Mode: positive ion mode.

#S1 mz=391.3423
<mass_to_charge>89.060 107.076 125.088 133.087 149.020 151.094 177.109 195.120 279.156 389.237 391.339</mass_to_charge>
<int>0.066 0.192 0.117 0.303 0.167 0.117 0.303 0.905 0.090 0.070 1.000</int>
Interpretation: The ion is C22H47O5+. A better scan would help confirm this. Much of the strong signal is not assigned to this ion. Observed at 7.4 min.

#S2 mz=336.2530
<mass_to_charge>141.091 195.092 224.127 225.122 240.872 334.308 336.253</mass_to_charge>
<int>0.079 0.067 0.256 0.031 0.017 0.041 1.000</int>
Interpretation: Likely formula C20H33NO3 ([M+H]+, ion C20H34NO3+). Confidence 0.84. Observed at 7.3 min.
Peaks:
141.091 C8H13O2+ (C12H21NO lost)
224.127 C12H18NO3+ (C8H16 lost)
336.253 precursor

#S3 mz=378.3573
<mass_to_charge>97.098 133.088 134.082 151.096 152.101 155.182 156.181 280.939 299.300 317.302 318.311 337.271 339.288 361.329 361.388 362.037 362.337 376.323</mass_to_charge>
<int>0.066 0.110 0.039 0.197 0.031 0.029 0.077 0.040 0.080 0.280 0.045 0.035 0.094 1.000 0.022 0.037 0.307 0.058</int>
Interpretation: [M+NH4]+ of C21H44O4; a weak lead is 2-[2-(2-pentadecoxyethoxy)ethoxy]ethanol, CCCCCCCCCCCCCCCOCCOCCOCCO or something close to it. Likely class: Organooxygen compounds. A better scan would help confirm this. Confidence 0.57. Observed at 7.7 min.
Peaks:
151.096 C6H15O4+
361.329 C21H45O4+ (NH3 lost)
Structure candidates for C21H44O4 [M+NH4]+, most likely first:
2-[2-(2-pentadecoxyethoxy)ethoxy]ethanol, CCCCCCCCCCCCCCCOCCOCCOCCO: 57%
none of these: 43%

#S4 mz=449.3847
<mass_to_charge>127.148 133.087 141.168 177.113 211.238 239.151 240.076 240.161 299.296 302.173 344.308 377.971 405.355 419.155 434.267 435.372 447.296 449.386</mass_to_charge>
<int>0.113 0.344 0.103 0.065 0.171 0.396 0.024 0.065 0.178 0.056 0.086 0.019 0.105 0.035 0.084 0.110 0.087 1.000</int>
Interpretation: Tentative composition C25H53O6+. A better scan would help confirm this. Observed at 7.3 min.

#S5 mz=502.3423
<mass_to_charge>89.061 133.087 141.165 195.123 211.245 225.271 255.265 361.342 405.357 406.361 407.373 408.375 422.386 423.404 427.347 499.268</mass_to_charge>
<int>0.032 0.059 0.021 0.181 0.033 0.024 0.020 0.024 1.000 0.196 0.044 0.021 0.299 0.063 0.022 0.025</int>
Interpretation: [M+NH4]+ of C23H48O8S; a weak lead is CCCCCCCCCCCCCCCOCCOCCOCCOCCOS(=O)(=O)O or something close to it. Likely class: Organic sulfuric acids and derivatives. Confidence 0.62. Observed at 7.3 min.
Peaks:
195.123 C8H19O5+
405.357 C23H49O5+ (H3NO3S lost)
Structure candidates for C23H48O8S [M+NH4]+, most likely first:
CCCCCCCCCCCCCCCOCCOCCOCCOCCOS(=O)(=O)O: 62%
none of these: 38%

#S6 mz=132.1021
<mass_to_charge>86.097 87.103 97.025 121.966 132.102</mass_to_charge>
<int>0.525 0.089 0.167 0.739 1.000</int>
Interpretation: Likely formula C6H13NO2 ([M+H]+, ion C6H14NO2+). Observed at 7.6 min.

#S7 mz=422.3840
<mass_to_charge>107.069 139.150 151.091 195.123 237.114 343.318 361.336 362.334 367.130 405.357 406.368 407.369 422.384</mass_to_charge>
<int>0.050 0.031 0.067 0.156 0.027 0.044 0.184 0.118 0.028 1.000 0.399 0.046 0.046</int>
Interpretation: Tentative composition C23H52NO5+. A better scan would help confirm this. Confidence 0.73. Observed at 7.7 min.
Peaks:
107.069 C4H11O3+
195.123 C8H19O5+
343.318 C21H43O3+ (C2H9NO2 lost)
405.357 C23H49O5+ (NH3 lost)
422.384 precursor
Structure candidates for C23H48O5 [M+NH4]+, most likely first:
2-[2-[2-(2-pentadecoxyethoxy)ethoxy]ethoxy]ethanol, CCCCCCCCCCCCCCCOCCOCCOCCOCCO: 24%
none of these: 76%

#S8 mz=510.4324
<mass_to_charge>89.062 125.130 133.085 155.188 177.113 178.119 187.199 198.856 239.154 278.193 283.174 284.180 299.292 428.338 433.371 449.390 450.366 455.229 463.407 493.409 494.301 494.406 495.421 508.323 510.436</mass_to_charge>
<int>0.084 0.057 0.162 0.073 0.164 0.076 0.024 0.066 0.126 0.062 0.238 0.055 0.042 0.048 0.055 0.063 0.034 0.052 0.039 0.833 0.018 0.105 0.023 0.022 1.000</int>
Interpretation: Tentative composition C27H60NO7+. Another ion of the same compound would help confirm this. Confidence 0.63. Observed at 7.7 min.
Peaks:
283.174 C12H27O7+
493.409 C27H57O7+ (NH3 lost)
494.406 C26H56NO7+ (CH4 lost)
510.436 precursor

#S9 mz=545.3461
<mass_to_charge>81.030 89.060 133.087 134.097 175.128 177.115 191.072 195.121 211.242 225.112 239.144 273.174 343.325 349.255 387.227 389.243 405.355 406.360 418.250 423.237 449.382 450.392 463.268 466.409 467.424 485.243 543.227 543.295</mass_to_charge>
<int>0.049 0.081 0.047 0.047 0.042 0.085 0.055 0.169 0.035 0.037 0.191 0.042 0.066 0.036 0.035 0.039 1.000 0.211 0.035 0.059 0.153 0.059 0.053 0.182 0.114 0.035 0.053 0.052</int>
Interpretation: Tentative composition C32H49O7+. Observed at 7.2 min.

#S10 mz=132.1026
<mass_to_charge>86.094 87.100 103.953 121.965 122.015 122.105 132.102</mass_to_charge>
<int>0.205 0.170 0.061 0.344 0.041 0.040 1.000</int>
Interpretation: The ion is C6H14NO2+. A better scan would help confirm this. Observed at 7.6 min.

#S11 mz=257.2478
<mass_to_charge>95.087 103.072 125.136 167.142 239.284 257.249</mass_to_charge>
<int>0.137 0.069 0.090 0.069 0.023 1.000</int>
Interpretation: Tentative composition C16H33O2+. Observed at 7.6 min.

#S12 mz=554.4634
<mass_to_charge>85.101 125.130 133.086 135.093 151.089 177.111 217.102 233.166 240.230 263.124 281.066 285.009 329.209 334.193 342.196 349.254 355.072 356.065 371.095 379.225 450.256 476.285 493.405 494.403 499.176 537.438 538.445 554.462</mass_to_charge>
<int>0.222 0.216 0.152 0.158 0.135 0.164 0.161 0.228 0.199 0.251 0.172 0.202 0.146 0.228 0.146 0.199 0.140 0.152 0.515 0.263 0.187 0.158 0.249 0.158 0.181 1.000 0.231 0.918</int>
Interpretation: Tentative composition C29H64NO8+. A better scan would help confirm this. Much of the strong signal is not assigned to this ion. Observed at 7.7 min.

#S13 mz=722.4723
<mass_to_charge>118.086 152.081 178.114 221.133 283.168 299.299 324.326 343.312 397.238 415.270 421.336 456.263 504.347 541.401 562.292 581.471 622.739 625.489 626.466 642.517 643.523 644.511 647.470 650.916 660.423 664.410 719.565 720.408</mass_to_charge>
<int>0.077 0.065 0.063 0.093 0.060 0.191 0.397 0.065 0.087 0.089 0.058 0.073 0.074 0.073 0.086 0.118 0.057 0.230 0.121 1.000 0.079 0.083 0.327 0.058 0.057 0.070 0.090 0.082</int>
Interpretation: Losses from the precursor: SO3 to 642.517. Low-mass fragments fit 118.086 C5H12NO2+. Observed at 7.6 min.

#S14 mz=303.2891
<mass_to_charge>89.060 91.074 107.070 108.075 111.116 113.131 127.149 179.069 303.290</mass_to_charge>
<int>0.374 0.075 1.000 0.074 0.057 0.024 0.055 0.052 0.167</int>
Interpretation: [M+H]+ of C18H38O3; a weak lead is 2-(2-tetradecoxyethoxy)ethanol, CCCCCCCCCCCCCCOCCOCCO or something close to it. Confidence 0.51. Observed at 7.4 min.
Peaks:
91.074 C4H11O2+
107.070 C4H11O3+ (C14H28 lost)
111.116 C8H15+ (C10H24O3 lost)
127.149 C9H19+ (C9H20O3 lost)
303.290 precursor
Structure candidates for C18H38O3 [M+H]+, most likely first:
2-(2-tetradecoxyethoxy)ethanol, CCCCCCCCCCCCCCOCCOCCO: 51%
none of these: 49%

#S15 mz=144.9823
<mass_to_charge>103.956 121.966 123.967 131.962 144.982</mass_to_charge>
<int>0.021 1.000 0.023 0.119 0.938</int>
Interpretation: Likely inorganic or metal-containing ion. Confidence 0.80. Observed at 7.6 min.

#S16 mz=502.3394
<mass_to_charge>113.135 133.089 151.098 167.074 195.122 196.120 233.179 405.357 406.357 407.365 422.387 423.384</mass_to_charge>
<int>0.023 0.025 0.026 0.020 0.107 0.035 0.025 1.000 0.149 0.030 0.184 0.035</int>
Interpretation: [M+NH4]+ of C23H48O8S; a weak lead is CCCCCCCCCCCCCCCOCCOCCOCCOCCOS(=O)(=O)O or something close to it. Likely class: Organic sulfuric acids and derivatives. Confidence 0.63. Observed at 7.3 min.
Peaks:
195.122 C8H19O5+
405.357 C23H49O5+ (H3NO3S lost)
Structure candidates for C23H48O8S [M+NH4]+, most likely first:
CCCCCCCCCCCCCCCOCCOCCOCCOCCOS(=O)(=O)O: 63%
none of these: 37%

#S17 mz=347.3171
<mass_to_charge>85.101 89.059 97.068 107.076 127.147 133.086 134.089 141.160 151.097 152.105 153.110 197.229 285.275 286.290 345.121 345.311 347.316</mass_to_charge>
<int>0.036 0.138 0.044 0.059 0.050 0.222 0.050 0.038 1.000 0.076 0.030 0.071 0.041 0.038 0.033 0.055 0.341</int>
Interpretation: Likely formula C20H42O4 ([M+H]+, ion C20H43O4+). A better scan would help confirm this. Confidence 0.80. Observed at 7.4 min.
Peaks:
127.147 C9H19+
151.097 C6H15O4+ (C14H28 lost)
Structure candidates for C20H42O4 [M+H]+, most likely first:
2-[2-(2-tetradecoxyethoxy)ethoxy]ethanol, CCCCCCCCCCCCCCOCCOCCOCCO: 31%
2-[2-(2-tetradecan-5-yloxyethoxy)ethoxy]ethanol, CCCCCCCCCC(CCCC)OCCOCCOCCO: 5%
2-[2-(2-tetradecan-7-yloxyethoxy)ethoxy]ethanol, CCCCCCCC(CCCCCC)OCCOCCOCCO: 4%
1-[2-[2-(2-hexoxyethoxy)ethoxy]ethoxy]octane, CCCCCCCCOCCOCCOCCOCCCCCC: 4%
1-[2-[2-(2-heptoxyethoxy)ethoxy]ethoxy]heptane, CCCCCCCOCCOCCOCCOCCCCCCC: 3%
none of these: 53%

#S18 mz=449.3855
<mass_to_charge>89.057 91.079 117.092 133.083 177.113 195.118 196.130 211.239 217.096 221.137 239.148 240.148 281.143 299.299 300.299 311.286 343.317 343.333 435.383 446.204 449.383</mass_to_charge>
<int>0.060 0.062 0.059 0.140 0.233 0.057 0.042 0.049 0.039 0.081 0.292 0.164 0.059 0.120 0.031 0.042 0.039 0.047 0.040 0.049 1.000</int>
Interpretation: Tentative composition C25H53O6+. A better scan would help confirm this. Observed at 7.3 min.

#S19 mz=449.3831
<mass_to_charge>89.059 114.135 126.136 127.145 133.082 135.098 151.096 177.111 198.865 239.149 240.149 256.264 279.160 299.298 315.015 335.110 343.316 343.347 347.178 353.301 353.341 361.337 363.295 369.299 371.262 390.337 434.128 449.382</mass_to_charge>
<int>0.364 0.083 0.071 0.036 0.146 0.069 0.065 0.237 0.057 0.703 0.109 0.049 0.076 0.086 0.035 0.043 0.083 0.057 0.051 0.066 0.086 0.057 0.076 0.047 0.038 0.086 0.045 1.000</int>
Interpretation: Likely formula C25H52O6 ([M+H]+, ion C25H53O6+). Confidence 0.78. Observed at 7.7 min.
Peaks:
151.096 C6H15O4+
239.149 C10H23O6+
353.341 C23H45O2+ (C2H8O4 lost)
369.299 C22H41O4+ (C3H12O2 lost)
449.382 precursor
Structure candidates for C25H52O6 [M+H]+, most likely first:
CCCCCCCCCCCCCCCOCCOCCOCCOCCOCCO: 19%
none of these: 81%

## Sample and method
Sample origin: Homo sapiens
Acquired on: maXis
Preparation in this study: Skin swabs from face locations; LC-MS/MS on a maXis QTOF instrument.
Material: Colgate facial cleanser product, diluted 1 to 10
Run type: standard
Title: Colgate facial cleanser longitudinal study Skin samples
Tags: Facial cleanser, skin, temporal
